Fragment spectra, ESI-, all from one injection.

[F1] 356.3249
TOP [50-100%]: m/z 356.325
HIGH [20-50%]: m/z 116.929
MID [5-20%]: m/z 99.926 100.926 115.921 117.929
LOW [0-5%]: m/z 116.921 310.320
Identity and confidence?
Best ion formula, uncertain: C22H43O3-. The selected precursor is its M+1 isotope peak.

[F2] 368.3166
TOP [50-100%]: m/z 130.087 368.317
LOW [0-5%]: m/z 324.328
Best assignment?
Tentatively Leu-C16:0, CCCCCCCCCCCCCCCC(=O)NC(CC(C)C)C(=O)O or a related isomer (C22H43NO3, [M-H]-). (p = 0.51).
Ranked candidates for C22H43NO3 [M-H]-: Leu-C16:0, CCCCCCCCCCCCCCCC(=O)NC(CC(C)C)C(=O)O (0.51); N-Palmitoyl isoleucine, CCCCCCCCCCCCCCCC(=O)NC(C(=O)O)C(C)CC (0.14); 6-(hexadecanoylamino)hexanoic acid, CCCCCCCCCCCCCCCC(=O)NCCCCCC(=O)O (0.09); 2-(hexadecanoylamino)hexanoic acid, CCCCCCCCCCCCCCCC(=O)NC(CCCC)C(=O)O (0.04); other (0.22)
Peak formulas, by exact mass: 368.317: C22H42NO3- (precursor); 130.087: C6H12NO2-

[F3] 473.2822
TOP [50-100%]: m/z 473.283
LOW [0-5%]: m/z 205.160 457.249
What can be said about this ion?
Ion C28H42O4P-, likely [M-H]- of C28H43O4P; structure open. A better scan would help confirm this. (p = 0.92).
Ranked candidates for C28H43O4P [M-H]-: CC(C)(C)c1cc(-c2cc(C(C)(C)C)cc(C(C)(C)C)c2OP(O)O)c(O)c(C(C)(C)C)c1 (0.12); bis(3,5-ditert-butyl-4-hydroxyphenyl)phosphinic acid, CC(C)(C)c1cc(P(=O)(O)c2cc(C(C)(C)C)c(O)c(C(C)(C)C)c2)cc(C(C)(C)C)c1O (0.10); bis(3,5-ditert-butylphenyl) hydrogen phosphate, CC(C)(C)c1cc(OP(=O)(O)Oc2cc(C(C)(C)C)cc(C(C)(C)C)c2)cc(C(C)(C)C)c1 (0.03); CC(C)(C)c1cc(-c2cc(C(C)(C)C)c(OP(O)O)c(C(C)(C)C)c2)cc(C(C)(C)C)c1O (in silico) (0.03); other (0.72)
Peak formulas, by exact mass: 473.283: C28H42O4P- (precursor); 205.160: C14H21O-

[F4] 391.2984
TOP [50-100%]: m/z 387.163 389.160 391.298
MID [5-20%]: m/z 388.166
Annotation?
Best ion formula, uncertain: C22H44ClO3-. Another ion of the same compound would help confirm this. Much of the strong signal is not assigned to this ion.

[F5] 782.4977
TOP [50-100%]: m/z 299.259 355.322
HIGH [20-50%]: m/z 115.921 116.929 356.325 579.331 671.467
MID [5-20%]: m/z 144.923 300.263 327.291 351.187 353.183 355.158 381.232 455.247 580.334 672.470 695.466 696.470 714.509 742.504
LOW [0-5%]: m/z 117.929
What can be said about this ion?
Best ion formula, uncertain: C42H73NO10P-. (p = 0.81).
Peak formulas, by exact mass: 695.466: C39H68O8P- loss of C3H5NO2; 671.467: C37H68O8P- loss of C5H5NO2; 579.331: C28H52O10P-; 381.232: C24H31NO3-•; 355.322: C22H43O3-; 355.158: C24H21NO2-•; 327.291: C20H39O3-; 299.259: C18H35O3-

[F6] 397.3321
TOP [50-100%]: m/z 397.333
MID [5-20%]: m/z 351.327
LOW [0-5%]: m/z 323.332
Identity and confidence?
The ion is C24H45O4-. (p = 1.00).
Peak formulas, by exact mass: 397.333: C24H45O4- (precursor); 351.327: C23H43O2- loss of CH2O2; 323.332: C22H43O- loss of C2H2O3

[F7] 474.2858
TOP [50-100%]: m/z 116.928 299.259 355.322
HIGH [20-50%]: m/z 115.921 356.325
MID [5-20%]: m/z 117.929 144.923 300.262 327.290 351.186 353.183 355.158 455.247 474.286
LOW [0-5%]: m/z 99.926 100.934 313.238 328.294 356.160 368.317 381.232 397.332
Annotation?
The ion is C28H42O4P-. The selected precursor is its M+1 isotope peak.

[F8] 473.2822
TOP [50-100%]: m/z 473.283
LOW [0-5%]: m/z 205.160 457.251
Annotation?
Ion C28H42O4P-, likely [M-H]- of C28H43O4P; structure open. A better scan would help confirm this. (p = 0.92).
Ranked candidates for C28H43O4P [M-H]-: CC(C)(C)c1cc(-c2cc(C(C)(C)C)cc(C(C)(C)C)c2OP(O)O)c(O)c(C(C)(C)C)c1 (0.12); bis(3,5-ditert-butyl-4-hydroxyphenyl)phosphinic acid, CC(C)(C)c1cc(P(=O)(O)c2cc(C(C)(C)C)c(O)c(C(C)(C)C)c2)cc(C(C)(C)C)c1O (0.10); bis(3,5-ditert-butylphenyl) hydrogen phosphate, CC(C)(C)c1cc(OP(=O)(O)Oc2cc(C(C)(C)C)cc(C(C)(C)C)c2)cc(C(C)(C)C)c1 (0.03); CC(C)(C)c1cc(-c2cc(C(C)(C)C)c(OP(O)O)c(C(C)(C)C)c2)cc(C(C)(C)C)c1O (in silico) (0.03); other (0.72)
Peak formulas, by exact mass: 473.283: C28H42O4P- (precursor); 457.251: C27H38O4P- loss of CH4; 205.160: C14H21O-

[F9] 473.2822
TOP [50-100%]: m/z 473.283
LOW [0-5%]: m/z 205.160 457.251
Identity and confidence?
Ion C28H42O4P-, likely [M-H]- of C28H43O4P; structure open. A better scan would help confirm this. (p = 0.92).
Ranked candidates for C28H43O4P [M-H]-: CC(C)(C)c1cc(-c2cc(C(C)(C)C)cc(C(C)(C)C)c2OP(O)O)c(O)c(C(C)(C)C)c1 (0.12); bis(3,5-ditert-butyl-4-hydroxyphenyl)phosphinic acid, CC(C)(C)c1cc(P(=O)(O)c2cc(C(C)(C)C)c(O)c(C(C)(C)C)c2)cc(C(C)(C)C)c1O (0.10); bis(3,5-ditert-butylphenyl) hydrogen phosphate, CC(C)(C)c1cc(OP(=O)(O)Oc2cc(C(C)(C)C)cc(C(C)(C)C)c2)cc(C(C)(C)C)c1 (0.03); CC(C)(C)c1cc(-c2cc(C(C)(C)C)c(OP(O)O)c(C(C)(C)C)c2)cc(C(C)(C)C)c1O (in silico) (0.03); other (0.72)
Peak formulas, by exact mass: 473.283: C28H42O4P- (precursor); 457.251: C27H38O4P- loss of CH4; 205.160: C14H21O-

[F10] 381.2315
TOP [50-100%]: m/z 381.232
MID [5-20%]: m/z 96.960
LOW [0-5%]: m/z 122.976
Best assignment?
Ion C18H37O6S-, likely [M-H]- of C18H38O6S; structure open. Class: Organic sulfuric acids and derivatives. (p = 1.00).
Ranked candidates for C18H38O6S [M-H]-: 2-(2-tetradecoxyethoxy)ethyl hydrogen sulfate, CCCCCCCCCCCCCCOCCOCCOS(=O)(=O)O (0.30); other (0.70)
Peak formulas, by exact mass: 381.232: C18H37O6S- (precursor); 122.976: C2H3O4S-; 96.960: HO4S-

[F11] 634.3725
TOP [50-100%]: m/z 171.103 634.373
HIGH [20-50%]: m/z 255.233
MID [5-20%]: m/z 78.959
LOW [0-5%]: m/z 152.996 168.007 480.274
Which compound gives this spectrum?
Ion C31H57NO10P-, likely [M-H]- of C31H58NO10P; structure open. Class: Glycerophospholipids. (p = 0.99).
Ranked candidates for C31H58NO10P [M-H]-: CCCCCCCCCCCCCCCC(=O)OCC(COP(=O)(O)OCCNC=O)OC(=O)CCCCCCCC=O (in silico) (0.10); other (0.90)
Peak formulas, by exact mass: 634.373: C31H57NO10P- (precursor); 255.233: C16H31O2-; 171.103: C9H15O3-; 78.959: O3P-

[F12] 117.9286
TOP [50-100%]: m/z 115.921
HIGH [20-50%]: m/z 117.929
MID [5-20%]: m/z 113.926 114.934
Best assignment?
Reads as inorganic or metal-containing ion. (p = 0.80).

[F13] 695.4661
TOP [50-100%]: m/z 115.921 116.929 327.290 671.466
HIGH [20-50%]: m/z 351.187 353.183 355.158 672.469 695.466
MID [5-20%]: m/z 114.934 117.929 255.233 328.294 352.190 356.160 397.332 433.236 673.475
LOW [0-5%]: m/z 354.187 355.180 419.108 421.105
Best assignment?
The ion is C39H68O8P-. A better scan would help confirm this. Much of the strong signal is not assigned to this ion.

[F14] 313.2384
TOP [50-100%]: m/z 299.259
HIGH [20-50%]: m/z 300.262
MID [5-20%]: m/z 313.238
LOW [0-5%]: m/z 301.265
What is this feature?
Best ion formula, uncertain: C18H33O4-. Much of the strong signal is not assigned to this ion.

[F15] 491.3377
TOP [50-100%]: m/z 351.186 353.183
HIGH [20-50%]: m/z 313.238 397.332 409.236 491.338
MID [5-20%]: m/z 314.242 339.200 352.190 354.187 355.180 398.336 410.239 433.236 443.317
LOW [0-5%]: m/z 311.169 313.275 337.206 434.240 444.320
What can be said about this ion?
The ion is C29H47O6-. A better scan would help confirm this. Much of the strong signal is not assigned to this ion.

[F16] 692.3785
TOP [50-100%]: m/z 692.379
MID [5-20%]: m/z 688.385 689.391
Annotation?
The ion is C33H59NO12P-. A better scan would help confirm this.

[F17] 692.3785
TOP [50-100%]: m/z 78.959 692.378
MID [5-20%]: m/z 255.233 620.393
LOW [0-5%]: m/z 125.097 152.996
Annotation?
Ion C33H59NO12P-, likely [M-H]- of C33H60NO12P; structure open. Class: Glycerophospholipids. (p = 0.97).
Peak formulas, by exact mass: 692.378: C33H59NO12P- (precursor); 620.393: C31H59NO9P- loss of C2O3; 255.233: C16H31O2-; 152.996: C3H6O5P-; 78.959: O3P-

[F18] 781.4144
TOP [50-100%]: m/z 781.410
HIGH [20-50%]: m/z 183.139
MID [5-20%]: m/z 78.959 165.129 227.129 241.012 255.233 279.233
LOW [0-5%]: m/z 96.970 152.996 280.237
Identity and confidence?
A weak lead: PI 28:2;O2, C37H67O15P, [M-H]-. (p = 0.83).
Peak formulas, by exact mass: 781.410: C37H66O15P- (precursor); 279.233: C18H31O2-; 255.233: C16H31O2-; 241.012: C6H10O8P-; 227.129: C12H19O4-; 183.139: C11H19O2-; 165.129: C11H17O-; 152.996: C3H6O5P-; 96.970: H2O4P-; 78.959: O3P-

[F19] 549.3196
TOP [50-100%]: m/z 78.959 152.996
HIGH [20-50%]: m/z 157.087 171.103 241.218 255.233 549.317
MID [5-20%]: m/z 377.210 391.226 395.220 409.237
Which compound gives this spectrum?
A weak lead: PA 24:1;O, C27H51O9P, [M-H]-. (p = 0.66).
Peak formulas, by exact mass: 549.317: C27H50O9P- (precursor); 409.237: C19H38O7P- loss of C8H12O2; 395.220: C18H36O7P- loss of C9H14O2; 391.226: C19H36O6P- loss of C8H14O3; 377.210: C18H34O6P- loss of C9H16O3; 255.233: C16H31O2-; 241.218: C15H29O2-; 171.103: C9H15O3-; 157.087: C8H13O3-; 152.996: C3H6O5P-; 78.959: O3P-

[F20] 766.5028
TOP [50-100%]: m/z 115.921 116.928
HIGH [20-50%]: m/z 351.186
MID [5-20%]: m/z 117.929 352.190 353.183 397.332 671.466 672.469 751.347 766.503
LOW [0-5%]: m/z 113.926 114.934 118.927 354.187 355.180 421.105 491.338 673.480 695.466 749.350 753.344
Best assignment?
Best ion formula, uncertain: C42H73NO9P-. A better scan would help confirm this. Much of the strong signal is not assigned to this ion.

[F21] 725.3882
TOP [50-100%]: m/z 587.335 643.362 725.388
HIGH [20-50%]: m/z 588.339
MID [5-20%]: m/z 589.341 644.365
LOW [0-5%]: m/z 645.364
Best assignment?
A weak lead: PI 25:1;O, C34H63O14P, [M-H]-. A better scan would help confirm this. (p = 0.51).
Peak formulas, by exact mass: 725.388: C34H62O14P- (precursor); 643.362: C33H56O10P- loss of CH6O4; 587.335: C30H52O9P- loss of C4H10O5

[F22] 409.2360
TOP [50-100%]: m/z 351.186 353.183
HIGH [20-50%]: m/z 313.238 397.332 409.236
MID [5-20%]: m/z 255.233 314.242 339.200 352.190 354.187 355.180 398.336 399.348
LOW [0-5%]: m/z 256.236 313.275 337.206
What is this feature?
The ion is C19H38O7P-. A better scan would help confirm this. Much of the strong signal is not assigned to this ion.
